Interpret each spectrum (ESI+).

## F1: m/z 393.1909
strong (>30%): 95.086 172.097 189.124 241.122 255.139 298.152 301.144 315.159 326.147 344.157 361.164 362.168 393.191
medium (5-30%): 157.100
Likely formula C21H28O7 ([M+H]+, ion C21H29O7+). Eluted at 552 s.

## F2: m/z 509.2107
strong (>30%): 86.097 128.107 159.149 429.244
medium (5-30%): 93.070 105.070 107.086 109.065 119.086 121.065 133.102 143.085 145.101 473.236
Precursor loses HCl to 473.236. Low-mass fragments fit 145.101 C11H13+, 143.085 C11H11+, 128.107 C7H14NO+, 121.065 C8H9O+, 119.086 C9H11+, 109.065 C7H9O+, 107.086 C8H11+, 86.097 C5H12N+. Eluted at 558 s.

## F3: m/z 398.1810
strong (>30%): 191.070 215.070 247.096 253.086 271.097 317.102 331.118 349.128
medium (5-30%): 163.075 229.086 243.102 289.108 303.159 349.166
Tentatively COC(=O)C1C(=O)CC(C)(O)C(C(=O)OC)C1c1ccc(OC)c(OC)c1 or a related isomer (C19H24O8, [M+NH4]+). Eluted at 551 s.
Ranked candidates for C19H24O8 [M+NH4]+: 0.22 COC(=O)C1C(=O)CC(C)(O)C(C(=O)OC)C1c1ccc(OC)c(OC)c1; 0.04 CCOc1cc(C2C(C(=O)OC)C(=O)CC(C)(O)C2C(=O)OC)ccc1O; 0.74 none of these

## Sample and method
Source given for the study: environmental samples
Mass spectrometer: Q Exactive
Preparation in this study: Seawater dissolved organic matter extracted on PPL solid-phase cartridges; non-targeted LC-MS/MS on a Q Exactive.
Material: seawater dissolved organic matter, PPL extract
Extract: PPL solid-phase extraction
Setting: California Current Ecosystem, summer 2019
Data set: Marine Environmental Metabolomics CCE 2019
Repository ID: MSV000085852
